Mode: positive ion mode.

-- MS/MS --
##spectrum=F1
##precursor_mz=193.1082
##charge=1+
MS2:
70.066(222)(C4H8N+)  81.045(144)(C4H5N2+)  97.076(202)(C5H9N2+ (loss of C4H4N2O))  109.076(156)(C6H9N2+ (loss of C3H4N2O))  110.072(280)(C5H8N3+ (loss of C4H5NO))  122.071(1000)(C6H8N3+ (loss of C3H5NO))  134.071(185)(C7H8N3+ (loss of C2H5NO))  150.103(183)(C8H12N3+ (loss of HNCO))
151.098(435)(C7H11N4+ (loss of C2H2O))  152.082(191)(C7H10N3O+ (loss of C2H3N))  155.081(168)  161.082(704)(C8H9N4+ (loss of CH4O))  176.118(221)  193.109(976)(C9H13N4O+ precursor)
Call: Best ion formula, uncertain: C9H13N4O+. tR 22.4 min.

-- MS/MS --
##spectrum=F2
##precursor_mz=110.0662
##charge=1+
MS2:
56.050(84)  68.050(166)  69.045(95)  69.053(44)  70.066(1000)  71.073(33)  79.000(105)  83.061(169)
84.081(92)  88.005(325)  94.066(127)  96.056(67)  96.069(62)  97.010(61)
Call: Not annotated. tR 22.5 min.

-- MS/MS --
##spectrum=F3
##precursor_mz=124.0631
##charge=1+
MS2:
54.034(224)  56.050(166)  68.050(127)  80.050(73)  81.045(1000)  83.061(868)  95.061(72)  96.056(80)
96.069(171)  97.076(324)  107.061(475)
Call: Mass differences fit CO to 96.069. Fragments with one fitting formula: 107.061 C6H7N2+, 95.061 C5H7N2+, 83.061 C4H7N2+, 81.045 C4H5N2+, 80.050 C5H6N+, 68.050 C4H6N+, 56.050 C3H6N+, 54.034 C3H4N+. tR 22.6 min.

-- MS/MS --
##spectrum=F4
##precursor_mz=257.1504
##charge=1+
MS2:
81.045(76)(C4H5N2+)  95.061(96)(C5H7N2+)  97.077(84)(C5H9N2+)  124.087(84)(C6H10N3+)  136.087(95)(C7H10N3+)  173.082(85)(C9H9N4+ (loss of C4H8N2))  174.078(90)(C8H8N5+ (loss of C5H9N))  175.098(180)(C9H11N4+ (loss of C4H6N2))
188.093(82)(C9H10N5+ (loss of C4H7N))  215.104(110)(C10H11N6+ (loss of C3H6))  216.124(155)(C11H14N5+ (loss of C2H3N))  230.140(77)(C12H16N5+ (loss of HCN))  240.124(78)(C13H14N5+ (loss of NH3))  257.151(1000)(C13H17N6+ precursor)
Call: Best ion formula, uncertain: C13H17N6+. This ion alone may not settle the call. tR 22.7 min.

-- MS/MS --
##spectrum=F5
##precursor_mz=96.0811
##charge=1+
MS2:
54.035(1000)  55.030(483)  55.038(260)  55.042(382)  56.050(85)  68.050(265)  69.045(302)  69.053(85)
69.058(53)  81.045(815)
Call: Mass differences fit C2H4 to 68.050, C3H6 to 54.035. Fragments with one fitting formula: 68.050 C4H6N+, 56.050 C3H6N+, 54.035 C3H4N+. tR 22.7 min.

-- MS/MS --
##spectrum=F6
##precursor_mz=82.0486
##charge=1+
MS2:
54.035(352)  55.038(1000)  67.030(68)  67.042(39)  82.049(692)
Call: Mass differences fit HCN to 55.038. tR 22.8 min.

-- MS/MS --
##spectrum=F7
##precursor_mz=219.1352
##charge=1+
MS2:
95.061(84)(C5H7N2+)  110.072(246)(C5H8N3+)  112.087(134)(C5H10N3+)  113.964(110)  136.087(398)(C7H10N3+ (loss of C3H5N3))  137.082(299)(C6H9N4+ (loss of C4H6N2))  151.098(138)(C7H11N4+ (loss of C3H4N2))  161.082(124)(C8H9N4+ (loss of C2H6N2))
167.055(91)  176.093(89)(C8H10N5+ (loss of C2H5N))  177.113(329)  178.109(417)(C8H12N5+ (loss of C2H3N))  202.109(257)(C10H12N5+ (loss of NH3))  219.135(1000)(C10H15N6+ precursor)
Call: Best ion formula, uncertain: C10H15N6+. tR 22.8 min.

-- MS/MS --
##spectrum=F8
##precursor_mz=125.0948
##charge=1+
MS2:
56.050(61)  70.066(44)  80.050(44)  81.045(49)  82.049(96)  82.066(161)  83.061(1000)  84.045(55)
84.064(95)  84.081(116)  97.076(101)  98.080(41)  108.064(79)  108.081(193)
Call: Fragments with one fitting formula: 97.076 C5H9N2+, 84.081 C5H10N+, 83.061 C4H7N2+, 82.066 C5H8N+, 56.050 C3H6N+. tR 22.9 min.

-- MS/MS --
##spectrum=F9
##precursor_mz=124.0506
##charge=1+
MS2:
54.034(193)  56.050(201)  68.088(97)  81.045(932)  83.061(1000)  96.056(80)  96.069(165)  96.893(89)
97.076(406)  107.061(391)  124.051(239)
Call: Ion C5H6N3O+, likely [M+H]+ of C5H5N3O; structure open. tR 22.9 min.

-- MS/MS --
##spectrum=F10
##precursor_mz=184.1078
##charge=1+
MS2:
56.050(182)(C3H6N+)  96.056(452)(C4H6N3+ (loss of C4H8O2))  97.077(1000)(C5H9N2+ (loss of C3H5NO2))  113.108(195)(C6H13N2+ (loss of C2HNO2))  113.964(476)  114.964(300)  118.968(198)  131.974(186)
138.103(693)(C7H12N3+ (loss of CH2O2))  139.086(198)(C7H11N2O+ (loss of CH3NO))  141.983(722)  142.992(240)  156.113(185)(C7H14N3O+ (loss of CO))  184.108(195)(C8H14N3O2+ precursor)
Call: Ion C8H14N3O2+, likely [M+H]+ of C8H13N3O2; structure open. tR 23.0 min.

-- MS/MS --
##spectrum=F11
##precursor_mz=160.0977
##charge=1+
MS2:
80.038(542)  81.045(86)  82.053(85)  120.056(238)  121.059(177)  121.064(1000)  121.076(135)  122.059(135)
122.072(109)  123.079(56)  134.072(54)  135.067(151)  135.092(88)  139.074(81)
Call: Fragments with one fitting formula: 121.076 C7H9N2+, 81.045 C4H5N2+. tR 23.0 min.

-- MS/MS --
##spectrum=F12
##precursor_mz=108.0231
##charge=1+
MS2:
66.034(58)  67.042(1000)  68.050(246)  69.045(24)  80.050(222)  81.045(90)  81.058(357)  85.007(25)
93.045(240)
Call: Unassigned. tR 23.0 min.

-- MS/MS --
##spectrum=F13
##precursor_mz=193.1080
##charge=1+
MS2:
70.066(161)(C4H8N+)  97.077(183)(C5H9N2+ (loss of C4H4N2O))  109.076(214)(C6H9N2+ (loss of C3H4N2O))  110.072(274)(C5H8N3+ (loss of C4H5NO))  111.092(202)(C6H11N2+ (loss of C3H2N2O))  122.072(1000)(C6H8N3+ (loss of C3H5NO))  134.072(242)(C7H8N3+ (loss of C2H5NO))  150.103(209)(C8H12N3+ (loss of HNCO))
151.098(416)(C7H11N4+ (loss of C2H2O))  152.082(190)(C7H10N3O+ (loss of C2H3N))  152.118(185)  161.082(694)(C8H9N4+ (loss of CH4O))  176.118(240)  193.109(913)(C9H13N4O+ precursor)
Call: Best ion formula, uncertain: C9H13N4O+. tR 23.0 min.

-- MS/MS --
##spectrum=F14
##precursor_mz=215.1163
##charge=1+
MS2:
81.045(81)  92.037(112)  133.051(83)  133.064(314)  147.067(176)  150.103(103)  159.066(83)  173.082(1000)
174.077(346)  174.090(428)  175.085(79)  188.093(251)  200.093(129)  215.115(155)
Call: Fragments with one fitting formula: 81.045 C4H5N2+. tR 23.2 min.

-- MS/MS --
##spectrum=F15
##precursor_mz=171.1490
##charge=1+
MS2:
59.061(33)(C2H7N2+)  69.071(37)(C5H9+)  72.045(234)(C3H6NO+ (loss of C6H13N))  83.061(36)(C4H7N2+ (loss of C5H12O))  83.086(66)(C6H11+ (loss of C3H8N2O))  89.071(483)(C3H9N2O+ (loss of C6H10))  110.072(34)  111.092(56)(C6H11N2+ (loss of C3H8O))
113.107(33)(C6H13N2+ (loss of C3H6O))  125.090(82)  125.107(28)(C7H13N2+ (loss of C2H6O))  144.056(55)  154.134(56)  171.149(1000)(C9H19N2O+ precursor)
Call: [M+H]+ of C9H18N2O; a weak lead is 3-Cyclohexyl-1,1-dimethylurea, CN(C)C(=O)NC1CCCCC1 or something close to it. tR 23.2 min.
Chance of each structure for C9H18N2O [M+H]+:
  3-Cyclohexyl-1,1-dimethylurea, CN(C)C(=O)NC1CCCCC1, p=0.31
  none of these, p=0.69

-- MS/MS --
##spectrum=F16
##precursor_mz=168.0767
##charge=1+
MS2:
59.061(234)(C2H7N2+)  60.045(147)(C2H6NO+)  81.045(480)(C4H5N2+ (loss of C3H5NO2))  83.061(164)(C4H7N2+ (loss of C3H3NO2))  98.072(268)(C4H8N3+ (loss of C3H2O2))  99.056(270)(C4H7N2O+ (loss of C3H3NO))  109.076(167)(C6H9N2+ (loss of CHNO2))  122.072(1000)(C6H8N3+ (loss of CH2O2))
124.087(266)(C6H10N3+ (loss of CO2))  125.082(260)  126.067(188)(C5H8N3O+ (loss of C2H2O))  126.086(458)  140.082(184)(C6H10N3O+ (loss of CO))  168.077(199)(C7H10N3O2+ precursor)
Call: Ion C7H10N3O2+, likely [M+H]+ of C7H9N3O2; structure open. tR 23.3 min.
Chance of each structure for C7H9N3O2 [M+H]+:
  2-(4-amino-2-methylpyrimidin-5-yl)acetic acid, Cc1ncc(CC(=O)O)c(N)n1, p=0.17
  Spinacine, O=C(O)C1Cc2[nH]cnc2CN1, p=0.05
  none of these, p=0.78

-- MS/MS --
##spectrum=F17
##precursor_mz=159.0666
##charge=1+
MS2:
66.034(181)(C4H4N+ (loss of C4H3N3))  67.030(47)(C3H3N2+ (loss of C5H4N2))  71.061(437)  72.045(48)  77.014(48)(C4HN2+ (loss of C4H6N2))  87.056(17)  91.030(71)(C5H3N2+ (loss of C3H4N2))  105.045(37)(C6H5N2+ (loss of C2H2N2))
113.071(171)  118.040(303)(C6H4N3+ (loss of C2H3N))  119.048(26)  132.056(229)(C7H6N3+ (loss of HCN))  136.051(66)  159.067(1000)(C8H7N4+ precursor)
Call: Composition C8H7N4+; not identified further. tR 23.3 min.

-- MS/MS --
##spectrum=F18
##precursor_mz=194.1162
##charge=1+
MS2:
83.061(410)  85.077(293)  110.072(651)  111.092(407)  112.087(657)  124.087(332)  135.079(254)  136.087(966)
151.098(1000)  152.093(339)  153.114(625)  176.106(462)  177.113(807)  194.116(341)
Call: Mass differences fit H2O to 176.106. Fragments with one fitting formula: 153.114 C7H13N4+, 152.093 C6H10N5+, 136.087 C7H10N3+, 124.087 C6H10N3+, 85.077 C4H9N2+. tR 23.3 min.

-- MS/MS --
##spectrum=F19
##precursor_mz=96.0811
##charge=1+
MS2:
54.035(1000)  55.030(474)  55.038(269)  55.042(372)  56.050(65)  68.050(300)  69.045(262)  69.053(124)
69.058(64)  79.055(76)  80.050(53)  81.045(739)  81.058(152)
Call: Best ion formula, uncertain: C6H10N+. Possibly formed in the source. tR 23.4 min.

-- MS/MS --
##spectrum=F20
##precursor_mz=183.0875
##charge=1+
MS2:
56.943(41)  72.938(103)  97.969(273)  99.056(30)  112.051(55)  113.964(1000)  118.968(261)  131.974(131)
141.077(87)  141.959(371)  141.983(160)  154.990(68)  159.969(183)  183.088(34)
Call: Composition C7H11N4O2+; not identified further. Possibly formed in the source. Much of the strong signal is not assigned to this ion. tR 23.5 min.

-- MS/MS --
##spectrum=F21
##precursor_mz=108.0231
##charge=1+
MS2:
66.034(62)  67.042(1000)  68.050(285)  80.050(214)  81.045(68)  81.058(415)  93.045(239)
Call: No confident match or formula. tR 23.5 min.

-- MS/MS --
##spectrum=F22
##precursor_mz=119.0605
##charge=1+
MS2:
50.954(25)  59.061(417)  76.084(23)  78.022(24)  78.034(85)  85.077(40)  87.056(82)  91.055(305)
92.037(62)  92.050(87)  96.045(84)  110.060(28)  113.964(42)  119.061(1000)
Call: Ion C7H7N2+, likely [M+H]+ of C7H6N2; structure open. tR 23.5 min.

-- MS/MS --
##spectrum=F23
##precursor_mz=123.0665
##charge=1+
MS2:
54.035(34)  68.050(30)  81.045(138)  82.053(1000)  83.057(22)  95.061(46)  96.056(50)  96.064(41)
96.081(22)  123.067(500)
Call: Tentative formulas, best first: C5H7N4+, score 0.89. The first would be C5H6N4 as [M+H]+. If C5H7N4+: main product ions: 96.056 C4H6N3+, 81.045 C4H5N2+. tR 23.6 min.

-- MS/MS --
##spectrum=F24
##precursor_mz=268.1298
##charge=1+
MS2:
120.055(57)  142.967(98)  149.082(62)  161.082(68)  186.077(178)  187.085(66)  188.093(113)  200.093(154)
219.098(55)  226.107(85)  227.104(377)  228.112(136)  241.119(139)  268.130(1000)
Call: Tentative formulas, best first: C12H18N3O4+, score 0.11. Mass differences fit HCN to 241.119. Fragments with one fitting formula: 120.055 C6H6N3+. tR 23.6 min.

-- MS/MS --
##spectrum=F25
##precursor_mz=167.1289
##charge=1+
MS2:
59.061(84)(C2H7N2+)  83.061(40)(C4H7N2+ (loss of C4H8N2))  84.960(346)  85.077(59)(C4H9N2+ (loss of C4H6N2))  98.072(42)(C4H8N3+ (loss of C4H7N))  109.076(136)(C6H9N2+ (loss of C2H6N2))  111.092(41)(C6H11N2+ (loss of C2H4N2))  112.087(49)(C5H10N3+ (loss of C3H5N))
124.087(95)(C6H10N3+ (loss of C2H5N))  125.082(1000)(C5H9N4+ (loss of C3H6))  126.103(99)(C6H12N3+ (loss of C2H3N))  136.063(46)  150.103(282)(C8H12N3+ (loss of NH3))  167.129(434)(C8H15N4+ precursor)
Call: Ion C8H15N4+, likely [M+H]+ of C8H14N4; structure open. tR 23.6 min.

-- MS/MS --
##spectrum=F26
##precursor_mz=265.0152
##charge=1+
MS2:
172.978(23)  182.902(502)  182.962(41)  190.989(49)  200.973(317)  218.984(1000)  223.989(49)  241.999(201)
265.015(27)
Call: Likely inorganic or metal-containing ion. tR 23.6 min.

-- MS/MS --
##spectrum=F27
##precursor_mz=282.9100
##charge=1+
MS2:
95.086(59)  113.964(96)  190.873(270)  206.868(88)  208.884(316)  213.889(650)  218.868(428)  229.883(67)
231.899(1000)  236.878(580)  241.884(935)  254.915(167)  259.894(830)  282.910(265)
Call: Likely inorganic or metal-containing ion. tR 23.7 min.

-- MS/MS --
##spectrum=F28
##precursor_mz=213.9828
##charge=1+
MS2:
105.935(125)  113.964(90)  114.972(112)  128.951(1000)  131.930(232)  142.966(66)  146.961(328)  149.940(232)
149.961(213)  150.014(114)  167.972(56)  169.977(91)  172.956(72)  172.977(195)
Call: Likely inorganic or metal-containing ion. tR 23.7 min.

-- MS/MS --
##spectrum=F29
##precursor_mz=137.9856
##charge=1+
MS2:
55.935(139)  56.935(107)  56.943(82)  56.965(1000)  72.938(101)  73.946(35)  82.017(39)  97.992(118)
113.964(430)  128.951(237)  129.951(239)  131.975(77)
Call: Likely inorganic or metal-containing ion. tR 23.8 min.

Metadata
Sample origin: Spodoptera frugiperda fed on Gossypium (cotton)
Acquired on: Q Exactive
Preparation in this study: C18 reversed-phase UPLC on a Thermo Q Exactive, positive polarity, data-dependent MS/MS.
Material: larval midgut content
Method: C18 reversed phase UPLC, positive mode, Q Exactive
Study: Massive Cotton pos gutcontent faeces
MassIVE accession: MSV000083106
